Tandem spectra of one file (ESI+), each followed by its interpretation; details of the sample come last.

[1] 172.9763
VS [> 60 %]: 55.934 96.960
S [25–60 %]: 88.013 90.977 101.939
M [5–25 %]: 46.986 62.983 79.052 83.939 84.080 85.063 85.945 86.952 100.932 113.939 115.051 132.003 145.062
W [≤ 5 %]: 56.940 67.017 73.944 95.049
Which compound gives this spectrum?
Likely inorganic or metal-containing ion. It comes off at 0.7 min.

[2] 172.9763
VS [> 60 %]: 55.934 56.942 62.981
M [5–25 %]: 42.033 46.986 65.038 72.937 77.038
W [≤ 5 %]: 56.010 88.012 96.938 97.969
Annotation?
Likely inorganic or metal-containing ion. It comes off at 0.7 min.

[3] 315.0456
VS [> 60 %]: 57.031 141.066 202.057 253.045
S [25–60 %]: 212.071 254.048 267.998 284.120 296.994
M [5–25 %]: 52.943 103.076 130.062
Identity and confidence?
The ion is C14H12NaO7+. This ion alone may not settle the call. Much of the strong signal is not assigned to this ion. It comes off at 0.7 min.

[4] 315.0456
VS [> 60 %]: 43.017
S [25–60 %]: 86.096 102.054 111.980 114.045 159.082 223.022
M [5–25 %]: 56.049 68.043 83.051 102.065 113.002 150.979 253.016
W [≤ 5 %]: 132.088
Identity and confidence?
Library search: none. Formula: undetermined. Low-mass fragments fit 102.054 C4H8NO2+, 86.096 C5H12N+, 83.051 C5H7O+, 56.049 C3H6N+, 43.017 C2H3O+. Often a marker: 86.096 (leucine or isoleucine immonium); isomers are possible. It comes off at 0.7 min.

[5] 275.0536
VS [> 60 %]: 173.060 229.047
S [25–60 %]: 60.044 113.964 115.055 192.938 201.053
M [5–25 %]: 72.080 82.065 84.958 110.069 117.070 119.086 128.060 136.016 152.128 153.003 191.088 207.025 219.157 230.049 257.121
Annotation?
Ion formula probably C14H11O6+. It comes off at 0.7 min.

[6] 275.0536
VS [> 60 %]: 105.033 [C7H5O+] 115.055 [C9H7+]
S [25–60 %]: 117.070 144.057 175.076 [C11H11O2+ (loss of C3O4)]
M [5–25 %]: 42.035 77.036 88.079 98.096 100.074 103.055 [C8H7+] 144.075 145.064 [C10H9O+] 177.185 185.061 [C12H9O2+ (loss of C2H2O4)]
Best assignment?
C14H11O6+; most likely C14H10O6 as [M+H]+. No structure assigned. A better scan would help confirm this. It comes off at 0.7 min.

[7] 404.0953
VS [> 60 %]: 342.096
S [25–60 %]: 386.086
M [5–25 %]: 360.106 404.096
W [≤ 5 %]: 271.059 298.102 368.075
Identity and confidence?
Likely metal adduct ion. It comes off at 0.7 min.

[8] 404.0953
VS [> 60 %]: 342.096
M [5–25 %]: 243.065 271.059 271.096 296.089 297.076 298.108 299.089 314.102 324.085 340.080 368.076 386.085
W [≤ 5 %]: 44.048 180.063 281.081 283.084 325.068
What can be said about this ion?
Likely metal adduct ion. It comes off at 0.7 min.

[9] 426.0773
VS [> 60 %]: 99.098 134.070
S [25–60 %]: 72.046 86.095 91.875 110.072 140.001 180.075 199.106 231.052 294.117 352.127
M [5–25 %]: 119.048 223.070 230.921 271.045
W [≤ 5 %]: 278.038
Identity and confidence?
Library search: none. Formula: undetermined. Low-mass fragments fit 86.095 C5H12N+, 72.046 C3H6NO+. Often a marker: 86.095 (leucine or isoleucine immonium); isomers are possible. It comes off at 0.7 min.

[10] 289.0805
VS [> 60 %]: 243.076 [C13H11N2O3+ (loss of CH2O2)] 261.086 [C13H13N2O4+ (loss of CO)]
S [25–60 %]: 217.096 [C12H13N2O2+ (loss of C2O3)]
M [5–25 %]: 128.107 159.089 160.077 179.044 [C8H7N2O3+] 190.085 [C11H12NO2+ (loss of C3HNO3)] 205.096 [C11H13N2O2+ (loss of C3O3)] 215.083 [C12H11N2O2+ (loss of C2H2O3)] 216.069 218.080 [C12H12NO3+ (loss of C2HNO2)] 233.090 [C12H13N2O3+ (loss of C2O2)] 244.058 [C13H10NO4+ (loss of CH3NO)] 262.084 289.083 [C14H13N2O5+ (precursor)]
W [≤ 5 %]: 112.061 190.935 198.054 [C12H8NO2+ (loss of C2H5NO3)] 204.029 [C10H6NO4+ (loss of C4H7NO)] 206.081 [C11H12NO3+ (loss of C3HNO2)] 234.096
Identity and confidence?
C14H13N2O5+; most likely C14H12N2O5 as [M+H]+. No structure assigned. It comes off at 0.7 min.

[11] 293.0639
VS [> 60 %]: 229.049 [C13H9O4+ (loss of CH2O2 + H2O)]
S [25–60 %]: 173.059 [C11H9O2+] 201.053 [C12H9O3+ (loss of C2H4O4)] 257.044 [C14H9O5+ (loss of 2 H2O)]
M [5–25 %]: 84.044 136.075 139.123 165.052 [C9H9O3+] 182.081 219.161
W [≤ 5 %]: 83.060 117.069 [C9H9+] 145.063 [C10H9O+] 175.076 [C11H11O2+] 203.071 247.105
What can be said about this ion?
C14H13O7+; most likely C14H12O7 as [M+H]+. No structure assigned. It comes off at 0.7 min.

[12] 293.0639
VS [> 60 %]: 91.054 [C7H7+] 117.069 [C9H9+] 173.059 [C11H9O2+]
S [25–60 %]: 77.038 [C6H5+] 84.044 105.033 [C7H5O+] 115.054 [C9H7+] 128.062 136.076 145.063 [C10H9O+]
M [5–25 %]: 41.037 [C3H5+] 56.049 68.996 [C3HO2+] 72.079 92.056 119.048 [C8H7O+] 123.043 [C7H7O2+] 133.029 [C8H5O2+] 147.081 [C10H11O+] 191.069 [C11H11O3+] 201.053 [C12H9O3+ (loss of C2H4O4)] 229.047 [C13H9O4+ (loss of CH2O2 + H2O)]
What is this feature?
C14H13O7+; most likely C14H12O7 as [M+H]+. No structure assigned. A better scan would help confirm this. It comes off at 0.7 min.

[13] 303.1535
VS [> 60 %]: 86.060 [C4H8NO+]
S [25–60 %]: 70.065 [C4H8N+] 114.054 [C5H8NO2+]
M [5–25 %]: 41.038 [C3H5+] 43.017 [C2H3O+] 57.070 [C4H9+] 67.054 [C5H7+] 68.049 [C4H6N+] 69.033 [C4H5O+] 71.049 [C4H7O+] 84.045 [C4H6NO+] 95.048 [C6H7O+] 113.058 [C6H9O2+] 116.070 [C5H10NO2+] 131.081 [C5H11N2O2+]
W [≤ 5 %]: 44.048 55.054 [C4H7+] 60.043 76.037 113.069 [C5H9N2O+] 117.072
Identity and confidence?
[M+H]+ of C13H22N2O6; best candidate, uncertain: CC(=O)NC(CCCN(O)C(=O)C=C(C)CCO)C(=O)O. A better scan would help confirm this. It comes off at 0.7 min.
Structure candidates for C13H22N2O6 [M+H]+, most likely first: CC(=O)NC(CCCN(O)C(=O)C=C(C)CCO)C(=O)O (62%); none of these (38%)

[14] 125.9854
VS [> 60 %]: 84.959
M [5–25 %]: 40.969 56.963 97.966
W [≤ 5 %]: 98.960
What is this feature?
Likely inorganic or metal-containing ion. A better scan would help confirm this. It comes off at 0.7 min.

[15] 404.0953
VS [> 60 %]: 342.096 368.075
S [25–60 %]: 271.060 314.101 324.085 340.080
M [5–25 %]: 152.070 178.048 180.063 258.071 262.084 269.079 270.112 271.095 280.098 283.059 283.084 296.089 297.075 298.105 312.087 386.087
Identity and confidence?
Likely metal adduct ion. It comes off at 0.7 min.

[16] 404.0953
VS [> 60 %]: 44.048 [C2H6N+] 225.053 [C14H9O3+] 253.049 [C15H9O4+] 253.083 [C16H13O3+]
S [25–60 %]: 43.017 [C2H3O+] 131.086 [C10H11+] 152.069 [C8H10NO2+] 185.058 [C12H9O2+] 197.058 [C13H9O2+] 213.051 213.089 [C14H13O2+] 227.067 [C14H11O3+] 238.086 [C15H12NO2+] 241.045 243.065 [C14H11O4+] 243.100 [C15H15O3+] 255.064 [C15H11O4+] 269.044 [C15H9O5+] 269.079 [C16H13O4+] 271.061 [C15H11O5+] 281.077 [C17H13O4+] 284.091 [C16H14NO4+]
Best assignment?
Ion formula probably C19H18NO9+. It comes off at 0.7 min.
Structure candidates, most likely first: O=C(O)COCC(=O)OCc1cc(O)c2c(c1)C(=O)c1cccc(O)c1C2=O as [M+NH4]+ (7%); CC(=O)OOCC(=O)OCc1cc(O)c2c(c1)C(=O)c1cccc(O)c1C2=O as [M+NH4]+ (5%); CC1=Cc2oc3cccc(O)c3c(=O)c2C(C(=O)NC(CC(=O)O)C(=O)O)C1O as [M+H]+ (in silico) (4%); none of these (84%)

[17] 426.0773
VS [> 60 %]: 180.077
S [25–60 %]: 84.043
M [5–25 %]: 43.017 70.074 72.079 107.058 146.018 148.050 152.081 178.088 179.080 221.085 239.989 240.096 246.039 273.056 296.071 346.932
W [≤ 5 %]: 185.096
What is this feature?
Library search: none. Formula candidates: C16H16N3O11+ (91% of fragment height). Low-mass fragments fit 72.079 C4H10N+, 43.017 C2H3O+. It comes off at 0.7 min.

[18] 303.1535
VS [> 60 %]: 173.091 [C7H13N2O3+]
S [25–60 %]: 131.081 [C5H11N2O2+] 191.102 [C7H15N2O4+]
M [5–25 %]: 113.059 [C6H9O2+] 303.154 [C13H23N2O6+ (precursor)]
W [≤ 5 %]: 155.081
Which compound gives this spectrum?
Ion formula probably C13H23N2O6+. It comes off at 0.7 min.

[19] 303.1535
VS [> 60 %]: 131.081 [C5H11N2O2+]
S [25–60 %]: 114.054 [C5H8NO2+]
M [5–25 %]: 86.060 [C4H8NO+] 113.059 [C6H9O2+] 173.092 [C7H13N2O3+]
W [≤ 5 %]: 68.049 95.049 [C6H7O+] 116.070
Annotation?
[M+H]+ of C13H22N2O6; best candidate, uncertain: CC(=O)NC(CCCN(O)C(=O)C=C(C)CCO)C(=O)O. It comes off at 0.8 min.
Structure candidates for C13H22N2O6 [M+H]+, most likely first: CC(=O)NC(CCCN(O)C(=O)C=C(C)CCO)C(=O)O (68%); none of these (32%)

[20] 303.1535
VS [> 60 %]: 86.060 [C4H8NO+]
M [5–25 %]: 41.038 [C3H5+] 43.017 [C2H3O+] 57.069 [C4H9+] 67.053 [C5H7+] 70.065 [C4H8N+] 71.050 [C4H7O+] 95.049 [C6H7O+] 114.054 [C5H8NO2+] 131.081 [C5H11N2O2+]
W [≤ 5 %]: 55.016 68.049 [C4H6N+] 69.033 80.049 110.047 113.058 116.069 [C5H10NO2+]
Annotation?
[M+H]+ of C13H22N2O6; best candidate, uncertain: CC(=O)NC(CCCN(O)C(=O)C=C(C)CCO)C(=O)O. A better scan would help confirm this. It comes off at 0.8 min.
Structure candidates for C13H22N2O6 [M+H]+, most likely first: CC(=O)NC(CCCN(O)C(=O)C=C(C)CCO)C(=O)O (62%); none of these (38%)

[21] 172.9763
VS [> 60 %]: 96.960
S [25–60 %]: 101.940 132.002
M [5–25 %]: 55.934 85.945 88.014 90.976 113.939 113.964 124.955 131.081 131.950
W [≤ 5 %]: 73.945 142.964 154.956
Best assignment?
Likely inorganic or metal-containing ion. It comes off at 0.8 min.

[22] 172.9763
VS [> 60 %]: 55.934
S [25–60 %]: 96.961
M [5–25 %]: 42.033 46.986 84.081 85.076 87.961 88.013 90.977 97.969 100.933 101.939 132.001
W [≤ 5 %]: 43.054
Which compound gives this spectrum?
Likely inorganic or metal-containing ion. It comes off at 0.8 min.

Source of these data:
Organism or sample type: Penicillium atrosanguineum
Instrument: 6545 Q-TOF LC/MS
Preparation in this study: Cultures grown 11 days at 25 C, extracted with methanol or diluted in acetonitrile, analysed by LC-MS on an Agilent 6545 Q-TOF.
Genotype: wild type
Strain: 34669
Time: 11 days
Extract: methanol 1:1
Medium: PDB MP
Title: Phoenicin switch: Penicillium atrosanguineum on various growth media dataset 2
